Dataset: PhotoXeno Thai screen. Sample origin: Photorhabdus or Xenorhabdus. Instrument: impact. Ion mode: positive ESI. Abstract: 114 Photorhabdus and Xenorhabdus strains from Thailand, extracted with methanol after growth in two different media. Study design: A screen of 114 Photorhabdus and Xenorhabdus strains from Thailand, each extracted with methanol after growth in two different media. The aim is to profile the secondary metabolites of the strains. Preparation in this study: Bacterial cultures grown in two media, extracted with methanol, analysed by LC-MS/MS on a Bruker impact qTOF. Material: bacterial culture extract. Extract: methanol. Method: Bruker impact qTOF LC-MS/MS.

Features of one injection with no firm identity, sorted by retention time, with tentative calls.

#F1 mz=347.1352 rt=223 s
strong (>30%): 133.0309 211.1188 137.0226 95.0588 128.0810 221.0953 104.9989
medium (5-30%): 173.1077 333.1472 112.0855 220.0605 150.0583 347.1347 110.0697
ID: Tentative composition C16H19N4O5+.
Peak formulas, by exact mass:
95.0588 C5H7N2+
110.0697 C5H8N3+
112.0855 C5H10N3+
128.0810 C5H10N3O+
137.0226 C7H5O3+
173.1077 C11H13N2+
211.1188 C9H15N4O2+
220.0605 C11H10NO4+
347.1347 precursor
Ranked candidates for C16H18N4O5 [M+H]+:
CC1OC(c2cccc(O)c2O)=NC1C(=O)N(O)CCc1c[nH]cn1 23%
OPV, CC1ON(CCc2cnc[nH]2)C(=O)C1NC(=O)c1cccc(O)c1O 20%
other 57%

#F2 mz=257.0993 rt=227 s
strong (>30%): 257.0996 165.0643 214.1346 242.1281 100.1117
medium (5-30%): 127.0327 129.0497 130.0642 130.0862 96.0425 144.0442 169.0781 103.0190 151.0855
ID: Tentative composition C10H18NaO6+. This ion alone may not settle the call. Some main peaks are unassigned, so the spectrum may be mixed.

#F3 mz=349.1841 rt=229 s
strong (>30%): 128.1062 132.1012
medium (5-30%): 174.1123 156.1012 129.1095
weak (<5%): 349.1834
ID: Candidate ion formulas, none certain: C17H25N4O4+ (86% of fragment height).

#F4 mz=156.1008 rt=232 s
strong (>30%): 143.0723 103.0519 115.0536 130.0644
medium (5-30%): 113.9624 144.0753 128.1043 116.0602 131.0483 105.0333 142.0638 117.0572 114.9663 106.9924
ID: Tentative composition C8H14NO2+. Some main peaks are unassigned, so the spectrum may be mixed.

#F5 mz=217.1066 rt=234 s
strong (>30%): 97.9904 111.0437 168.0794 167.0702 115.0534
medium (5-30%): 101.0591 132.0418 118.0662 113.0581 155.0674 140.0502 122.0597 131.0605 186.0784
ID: Tentative composition C9H14N4NaO+. A better scan would help confirm this.

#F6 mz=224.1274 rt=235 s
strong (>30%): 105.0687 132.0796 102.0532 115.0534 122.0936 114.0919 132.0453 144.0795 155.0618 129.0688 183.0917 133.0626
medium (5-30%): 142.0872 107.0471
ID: Tentative composition C12H18NO3+.
Peak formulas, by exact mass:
102.0532 C4H8NO2+
105.0687 C8H9+
107.0471 C7H7O+
114.0919 C6H12NO+
115.0534 C9H7+
129.0688 C10H9+ (C2H9NO3 lost)
132.0796 C9H10N+ (C3H8O3 lost)
133.0626 C9H9O+ (C3H9NO2 lost)
142.0872 C7H12NO2+ (C5H6O lost)
144.0795 C10H10N+ (C2H8O3 lost)

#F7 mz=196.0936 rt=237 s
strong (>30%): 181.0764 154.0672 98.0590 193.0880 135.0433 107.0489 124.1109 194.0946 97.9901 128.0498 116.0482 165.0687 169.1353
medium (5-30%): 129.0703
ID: Tentative composition C8H15NNaO3+. This ion alone may not settle the call. Some main peaks are unassigned, so the spectrum may be mixed.

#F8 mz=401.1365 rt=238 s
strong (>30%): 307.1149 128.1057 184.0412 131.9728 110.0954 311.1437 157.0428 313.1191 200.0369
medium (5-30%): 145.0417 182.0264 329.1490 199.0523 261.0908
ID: Candidate ion formulas, none certain: C17H25N2O7S+ (100% of fragment height).
